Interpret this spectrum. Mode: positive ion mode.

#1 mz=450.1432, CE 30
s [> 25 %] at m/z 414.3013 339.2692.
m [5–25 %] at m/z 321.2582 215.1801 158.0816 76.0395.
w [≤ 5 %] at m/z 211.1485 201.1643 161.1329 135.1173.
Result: By mass alone: 158.0816 C7H12NO3+, 76.0395 C2H6NO2+. Formula: undetermined. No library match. The spectrum may be mixed. Retention time: 5.0 min.

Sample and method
Organism or sample type: Homo sapiens
Mass spectrometer: Thermo Q Exactive Plus Orbitrap
Material: jejunum lumen supernatant
Time: time point 17
Method: HILIC, positive mode
This injection: factor: Time point 17
Data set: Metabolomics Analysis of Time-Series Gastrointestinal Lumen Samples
